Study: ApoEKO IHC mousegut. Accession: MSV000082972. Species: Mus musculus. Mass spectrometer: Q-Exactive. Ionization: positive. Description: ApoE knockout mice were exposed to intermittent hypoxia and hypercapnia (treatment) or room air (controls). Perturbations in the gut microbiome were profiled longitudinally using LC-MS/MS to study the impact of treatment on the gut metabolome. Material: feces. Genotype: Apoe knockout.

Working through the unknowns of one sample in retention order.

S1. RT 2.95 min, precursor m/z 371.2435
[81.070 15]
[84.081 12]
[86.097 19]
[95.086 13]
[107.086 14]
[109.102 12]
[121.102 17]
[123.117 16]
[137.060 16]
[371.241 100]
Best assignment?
Small ions: 137.060 C8H9O2+, 123.117 C9H15+, 121.102 C9H13+, 109.102 C8H13+, 107.086 C8H11+, 95.086 C7H11+, 86.097 C5H12N+, 84.081 C5H10N+, 81.070 C6H9+. No formula scored well. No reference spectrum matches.

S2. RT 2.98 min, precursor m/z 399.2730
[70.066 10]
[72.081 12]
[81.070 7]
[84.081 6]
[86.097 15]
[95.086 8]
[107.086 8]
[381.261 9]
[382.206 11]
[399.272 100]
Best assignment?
Small ions: 107.086 C8H11+, 95.086 C7H11+, 86.097 C5H12N+, 84.081 C5H10N+, 81.070 C6H9+, 72.081 C4H10N+, 70.066 C4H8N+. No formula scored well. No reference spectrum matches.

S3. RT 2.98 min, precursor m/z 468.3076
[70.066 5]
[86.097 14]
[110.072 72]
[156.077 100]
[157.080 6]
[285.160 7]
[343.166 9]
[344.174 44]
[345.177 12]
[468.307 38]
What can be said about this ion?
Likely formula C24H41N3O6 ([M+H]+, ion C24H42N3O6+). Class: Carboxylic acids and derivatives. This scan alone may not settle the call. Estimated probability 0.84.
Assigned peaks: 468.307 = precursor; 156.077 = C6H10N3O2+; 110.072 = C5H8N3+; 86.097 = C5H12N+; 70.066 = C4H8N+

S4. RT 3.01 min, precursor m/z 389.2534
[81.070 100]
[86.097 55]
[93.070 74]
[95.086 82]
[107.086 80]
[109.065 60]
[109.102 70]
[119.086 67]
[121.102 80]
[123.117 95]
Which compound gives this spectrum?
Small ions: 123.117 C9H15+, 121.102 C9H13+, 119.086 C9H11+, 109.102 C8H13+, 109.065 C7H9O+, 107.086 C8H11+, 95.086 C7H11+, 93.070 C7H9+, 86.097 C5H12N+, 81.070 C6H9+. No formula scored well. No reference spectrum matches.

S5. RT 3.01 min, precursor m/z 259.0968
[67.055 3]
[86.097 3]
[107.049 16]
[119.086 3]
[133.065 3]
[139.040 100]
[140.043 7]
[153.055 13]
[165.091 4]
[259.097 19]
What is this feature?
Likely formula C15H14O4 ([M+H]+, ion C15H15O4+). Estimated probability 0.87.
Assigned peaks: 259.097 = precursor; 153.055 = C8H9O3+; 139.040 = C7H7O3+; 107.049 = C7H7O+
Possible structures for C15H14O4 [M+H]+ (probability): Apigeniflavan, Oc1ccc(C2CCc3c(O)cc(O)cc3O2)cc1 (0.13); 5'-Hydroxyequol, Oc1ccc(C2COc3cc(O)cc(O)c3C2)cc1 (0.11); not listed (0.76)

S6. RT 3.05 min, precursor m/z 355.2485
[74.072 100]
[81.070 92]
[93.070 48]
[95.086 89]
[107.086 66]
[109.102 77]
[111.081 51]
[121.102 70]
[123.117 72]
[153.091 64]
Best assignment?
Small ions: 123.117 C9H15+, 121.102 C9H13+, 111.081 C7H11O+, 109.102 C8H13+, 107.086 C8H11+, 95.086 C7H11+, 93.070 C7H9+, 81.070 C6H9+, 74.072 C2H8N3+. No formula scored well. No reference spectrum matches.

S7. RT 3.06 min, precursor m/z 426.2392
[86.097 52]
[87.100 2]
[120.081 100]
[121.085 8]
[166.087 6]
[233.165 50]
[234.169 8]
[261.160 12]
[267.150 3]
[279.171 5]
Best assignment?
[M+H]+ of C24H31N3O4; a weak lead is Leu-Phe-Phe, CC(C)CC(N)C(=O)NC(Cc1ccccc1)C(=O)NC(Cc1ccccc1)C(=O)O or something close to it. Estimated probability 0.53.
Assigned peaks: 279.171 = C15H23N2O3+; 261.160 = C15H21N2O2+; 233.165 = C14H21N2O+; 166.087 = C9H12NO2+; 120.081 = C8H10N+; 86.097 = C5H12N+
Possible structures for C24H31N3O4 [M+H]+ (probability): Phe-Leu-Phe, CC(C)CC(NC(=O)C(N)Cc1ccccc1)C(=O)NC(Cc1ccccc1)C(=O)O (0.25); Leu-Phe-Phe, CC(C)CC(N)C(=O)NC(Cc1ccccc1)C(=O)NC(Cc1ccccc1)C(=O)O (0.14); Phe-Phe-Leu, CC(C)CC(NC(=O)C(Cc1ccccc1)NC(=O)C(N)Cc1ccccc1)C(=O)O (0.04); Phe-Ile-Phe, CCC(C)C(NC(=O)C(N)Cc1ccccc1)C(=O)NC(Cc1ccccc1)C(=O)O (0.03); not listed (0.54)

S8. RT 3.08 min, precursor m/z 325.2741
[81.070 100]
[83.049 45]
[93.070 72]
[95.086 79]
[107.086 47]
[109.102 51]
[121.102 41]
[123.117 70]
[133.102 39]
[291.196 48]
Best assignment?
Small ions: 123.117 C9H15+, 121.102 C9H13+, 109.102 C8H13+, 107.086 C8H11+, 95.086 C7H11+, 93.070 C7H9+, 83.049 C5H7O+, 81.070 C6H9+. No formula scored well. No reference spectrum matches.

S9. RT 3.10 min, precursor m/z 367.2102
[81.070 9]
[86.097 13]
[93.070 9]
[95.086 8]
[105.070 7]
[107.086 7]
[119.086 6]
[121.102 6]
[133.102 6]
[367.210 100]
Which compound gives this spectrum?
Small ions: 133.102 C10H13+, 121.102 C9H13+, 119.086 C9H11+, 107.086 C8H11+, 105.070 C8H9+, 95.086 C7H11+, 93.070 C7H9+, 86.097 C5H12N+, 81.070 C6H9+. No formula scored well. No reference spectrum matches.

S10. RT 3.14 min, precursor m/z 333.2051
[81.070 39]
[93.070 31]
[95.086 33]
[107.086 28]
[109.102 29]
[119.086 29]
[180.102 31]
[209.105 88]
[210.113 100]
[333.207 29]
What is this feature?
Small ions: 119.086 C9H11+, 109.102 C8H13+, 107.086 C8H11+, 95.086 C7H11+, 93.070 C7H9+, 81.070 C6H9+. No formula scored well. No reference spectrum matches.

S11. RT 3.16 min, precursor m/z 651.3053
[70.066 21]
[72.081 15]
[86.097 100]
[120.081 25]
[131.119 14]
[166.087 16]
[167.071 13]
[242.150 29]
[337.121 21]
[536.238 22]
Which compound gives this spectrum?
Small ions: 131.119 C6H15N2O+, 120.081 C8H10N+, 86.097 C5H12N+, 72.081 C4H10N+, 70.066 C4H8N+. No formula scored well. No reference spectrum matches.

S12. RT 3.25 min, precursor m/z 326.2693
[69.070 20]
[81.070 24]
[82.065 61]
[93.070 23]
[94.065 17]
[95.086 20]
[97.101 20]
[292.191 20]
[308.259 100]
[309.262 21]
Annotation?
Tentatively the lipid SPB 19:3;O3 (C19H35NO3, [M+H]+). Estimated probability 0.73.
Assigned peaks: 308.259 = C19H34NO2+ loss of H2O; 97.101 = C7H13+; 95.086 = C7H11+; 94.065 = C6H8N+; 93.070 = C7H9+; 82.065 = C5H8N+; 81.070 = C6H9+; 69.070 = C5H9+

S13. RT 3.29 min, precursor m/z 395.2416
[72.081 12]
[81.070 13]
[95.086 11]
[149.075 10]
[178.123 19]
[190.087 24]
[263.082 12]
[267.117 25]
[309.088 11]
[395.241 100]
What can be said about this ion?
Small ions: 95.086 C7H11+, 81.070 C6H9+, 72.081 C4H10N+. No formula scored well. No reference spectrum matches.

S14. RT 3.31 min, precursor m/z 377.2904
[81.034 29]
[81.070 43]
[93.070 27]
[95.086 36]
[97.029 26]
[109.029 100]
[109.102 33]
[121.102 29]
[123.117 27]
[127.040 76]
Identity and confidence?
Small ions: 127.040 C6H7O3+, 123.117 C9H15+, 121.102 C9H13+, 109.102 C8H13+, 109.029 C6H5O2+, 97.029 C5H5O2+, 95.086 C7H11+, 93.070 C7H9+, 81.070 C6H9+, 81.034 C5H5O+. No formula scored well. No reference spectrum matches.

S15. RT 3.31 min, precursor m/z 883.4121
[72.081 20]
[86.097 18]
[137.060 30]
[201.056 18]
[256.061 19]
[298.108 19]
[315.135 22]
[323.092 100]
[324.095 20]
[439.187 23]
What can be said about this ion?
Small ions: 137.060 C8H9O2+, 86.097 C5H12N+, 72.081 C4H10N+. No formula scored well. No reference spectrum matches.

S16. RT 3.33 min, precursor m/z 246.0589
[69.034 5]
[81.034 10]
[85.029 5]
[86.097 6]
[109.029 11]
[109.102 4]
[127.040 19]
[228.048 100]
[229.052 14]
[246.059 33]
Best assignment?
Likely formula C13H11NO2S ([M+H]+, ion C13H12NO2S+). This scan alone may not settle the call. Estimated probability 0.87.
Assigned peaks: 246.059 = precursor; 228.048 = C13H10NOS+ loss of H2O; 109.029 = C6H5O2+; 85.029 = C4H5O2+; 81.034 = C5H5O+; 69.034 = C4H5O+

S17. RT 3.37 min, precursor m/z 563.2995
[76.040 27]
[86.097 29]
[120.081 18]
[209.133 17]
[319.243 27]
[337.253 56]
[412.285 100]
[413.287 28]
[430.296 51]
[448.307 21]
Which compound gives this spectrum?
The ion is C26H47N2O9S+. Estimated probability 0.92.
Assigned peaks: 120.081 = C8H10N+; 86.097 = C5H12N+; 76.040 = C2H6NO2+

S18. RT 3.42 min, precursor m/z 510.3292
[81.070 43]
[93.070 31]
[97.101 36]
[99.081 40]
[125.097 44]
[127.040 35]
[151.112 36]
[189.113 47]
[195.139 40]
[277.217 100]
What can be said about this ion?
Likely formula C24H44O10 ([M+NH4]+, ion C24H48NO10+). Estimated probability 0.89.
Assigned peaks: 277.217 = C18H29O2+; 195.139 = C12H19O2+; 189.113 = C9H17O4+; 151.112 = C10H15O+; 127.040 = C6H7O3+; 125.097 = C8H13O+; 99.081 = C6H11O+; 97.101 = C7H13+; 93.070 = C7H9+; 81.070 = C6H9+

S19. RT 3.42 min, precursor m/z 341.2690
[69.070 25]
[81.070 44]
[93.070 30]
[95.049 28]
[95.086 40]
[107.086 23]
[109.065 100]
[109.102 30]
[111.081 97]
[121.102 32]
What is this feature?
Small ions: 121.102 C9H13+, 111.081 C7H11O+, 109.102 C8H13+, 109.065 C7H9O+, 107.086 C8H11+, 95.086 C7H11+, 95.049 C6H7O+, 93.070 C7H9+, 81.070 C6H9+, 69.070 C5H9+. No formula scored well. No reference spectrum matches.

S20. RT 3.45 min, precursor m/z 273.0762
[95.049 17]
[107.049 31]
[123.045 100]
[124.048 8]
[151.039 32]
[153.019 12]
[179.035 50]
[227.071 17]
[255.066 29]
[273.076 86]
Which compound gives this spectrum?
[M+H]+ of C15H12O5; best candidate, uncertain: BIDD:ER0071, O=C1c2c(O)cc(O)cc2OCC1c1ccc(O)cc1. Estimated probability 0.53.
Assigned peaks: 273.076 = precursor; 255.066 = C15H11O4+ loss of H2O; 227.071 = C14H11O3+ loss of CH2O2; 179.035 = C9H7O4+ loss of C6H6O; 153.019 = C7H5O4+; 151.039 = C8H7O3+; 123.045 = C7H7O2+; 107.049 = C7H7O+; 95.049 = C6H7O+
Possible structures for C15H12O5 [M+H]+ (probability): BIDD:ER0071, O=C1c2c(O)cc(O)cc2OCC1c1ccc(O)cc1 (0.53); 6-Hydroxydihydrodaidzein, O=C1c2cc(O)c(O)cc2OCC1c1ccc(O)cc1 (0.18); 8-Hydroxydihydrodaidzein, O=C1c2ccc(O)c(O)c2OCC1c1ccc(O)cc1 (0.05); 7,8-dihydroxy-3-(4-hydroxyphenyl)-3,4-dihydrochromen-2-one, O=C1Oc2c(ccc(O)c2O)CC1c1ccc(O)cc1 (0.04); not listed (0.20)

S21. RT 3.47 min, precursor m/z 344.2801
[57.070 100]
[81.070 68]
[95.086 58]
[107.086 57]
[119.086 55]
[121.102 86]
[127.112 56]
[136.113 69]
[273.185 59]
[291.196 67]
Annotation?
The ion is C19H38NO4+. This scan alone may not settle the call. Estimated probability 0.97.
Assigned peaks: 136.113 = C9H14N+; 127.112 = C8H15O+; 121.102 = C9H13+; 119.086 = C9H11+; 107.086 = C8H11+; 95.086 = C7H11+; 81.070 = C6H9+; 57.070 = C4H9+

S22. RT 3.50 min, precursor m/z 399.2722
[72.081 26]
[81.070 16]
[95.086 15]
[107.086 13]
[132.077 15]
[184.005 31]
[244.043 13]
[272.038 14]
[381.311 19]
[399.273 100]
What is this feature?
Small ions: 107.086 C8H11+, 95.086 C7H11+, 81.070 C6H9+, 72.081 C4H10N+. No formula scored well. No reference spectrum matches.

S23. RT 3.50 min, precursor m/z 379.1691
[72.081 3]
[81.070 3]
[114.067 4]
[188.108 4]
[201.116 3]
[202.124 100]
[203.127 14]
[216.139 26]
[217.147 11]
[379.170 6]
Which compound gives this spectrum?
Tentative formulas, best first: C19H27N2O4S+ (score 0.35, explains 87%). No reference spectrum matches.

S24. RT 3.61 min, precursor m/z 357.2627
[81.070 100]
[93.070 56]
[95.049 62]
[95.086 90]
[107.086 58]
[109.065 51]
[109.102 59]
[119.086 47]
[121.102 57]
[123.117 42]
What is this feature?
Small ions: 123.117 C9H15+, 121.102 C9H13+, 119.086 C9H11+, 109.102 C8H13+, 109.065 C7H9O+, 107.086 C8H11+, 95.086 C7H11+, 95.049 C6H7O+, 93.070 C7H9+, 81.070 C6H9+. No formula scored well. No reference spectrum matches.

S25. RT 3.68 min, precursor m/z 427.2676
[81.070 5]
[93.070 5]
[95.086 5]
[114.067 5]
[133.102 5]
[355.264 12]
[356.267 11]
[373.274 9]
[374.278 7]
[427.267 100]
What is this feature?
Small ions: 133.102 C10H13+, 114.067 C4H8N3O+, 95.086 C7H11+, 93.070 C7H9+, 81.070 C6H9+. No formula scored well. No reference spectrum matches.

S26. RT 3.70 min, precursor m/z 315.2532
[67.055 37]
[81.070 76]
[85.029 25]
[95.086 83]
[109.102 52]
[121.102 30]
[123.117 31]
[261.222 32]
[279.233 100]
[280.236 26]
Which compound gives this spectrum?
Tentatively the lipid FA 18:1;O2 (C18H34O4, [M+H]+). Estimated probability 0.53.
Assigned peaks: 279.233 = C18H31O2+ loss of 2 H2O; 261.222 = C18H29O+ loss of 3 H2O; 123.117 = C9H15+; 121.102 = C9H13+; 109.102 = C8H13+; 95.086 = C7H11+; 85.029 = C4H5O2+; 81.070 = C6H9+; 67.055 = C5H7+

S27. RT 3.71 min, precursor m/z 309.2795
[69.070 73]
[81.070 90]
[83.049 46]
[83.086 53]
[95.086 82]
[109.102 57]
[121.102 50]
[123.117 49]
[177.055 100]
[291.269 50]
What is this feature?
The ion is C20H37O2+. Estimated probability 1.00.
Assigned peaks: 291.269 = C20H35O+ loss of H2O; 123.117 = C9H15+; 121.102 = C9H13+; 109.102 = C8H13+; 95.086 = C7H11+; 83.086 = C6H11+; 83.049 = C5H7O+; 81.070 = C6H9+; 69.070 = C5H9+

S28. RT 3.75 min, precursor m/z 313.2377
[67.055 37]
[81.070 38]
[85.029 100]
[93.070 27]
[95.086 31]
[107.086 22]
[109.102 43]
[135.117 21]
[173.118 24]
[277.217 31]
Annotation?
Likely formula C18H32O4 ([M+H]+, ion C18H33O4+). Estimated probability 0.73.
Assigned peaks: 277.217 = C18H29O2+ loss of 2 H2O; 173.118 = C9H17O3+; 135.117 = C10H15+; 109.102 = C8H13+; 107.086 = C8H11+; 95.086 = C7H11+; 93.070 = C7H9+; 85.029 = C4H5O2+; 81.070 = C6H9+; 67.055 = C5H7+

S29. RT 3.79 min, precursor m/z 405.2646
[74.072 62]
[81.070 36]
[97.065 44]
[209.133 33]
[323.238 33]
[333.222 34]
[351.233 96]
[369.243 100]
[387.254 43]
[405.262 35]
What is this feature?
[M+H]+ of C24H36O5; a weak lead is 7alpha,12alpha-dihydroxy-3-oxochol-4-en-24-oate, CC(CCC(=O)O)C1CCC2C3C(O)CC4=CC(=O)CCC4(C)C3CC(O)C12C or something close to it. Estimated probability 0.51.
Assigned peaks: 405.262 = precursor; 387.254 = C24H35O4+ loss of H2O; 369.243 = C24H33O3+ loss of 2 H2O; 351.233 = C24H31O2+ loss of 3 H2O; 333.222 = C24H29O+ loss of H8O4; 323.238 = C23H31O+ loss of CH6O4; 209.133 = C16H17+; 97.065 = C6H9O+; 81.070 = C6H9+
Possible structures for C24H36O5 [M+H]+ (probability): 7alpha,12alpha-dihydroxy-3-oxochol-4-en-24-oate, CC(CCC(=O)O)C1CCC2C3C(O)CC4=CC(=O)CCC4(C)C3CC(O)C12C (0.36); 3alpha,12alpha-Dihydroxy-6-oxo-5beta-chol-7-en-24-oic Acid, CC(CCC(=O)O)C1CCC2C3=CC(=O)C4CC(O)CCC4(C)C3CC(O)C21C (0.12); not listed (0.52)

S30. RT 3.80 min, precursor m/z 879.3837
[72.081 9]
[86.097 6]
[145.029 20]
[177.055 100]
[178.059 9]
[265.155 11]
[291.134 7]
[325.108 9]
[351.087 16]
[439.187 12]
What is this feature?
Likely formula C48H54N4O12 ([M+H]+, ion C48H55N4O12+). Estimated probability 0.89.
Assigned peaks: 439.187 = C24H27N2O6+; 351.087 = C20H15O6+; 325.108 = C19H17O5+; 291.134 = C15H19N2O4+; 265.155 = C14H21N2O3+; 177.055 = C10H9O3+; 145.029 = C9H5O2+; 86.097 = C5H12N+; 72.081 = C4H10N+
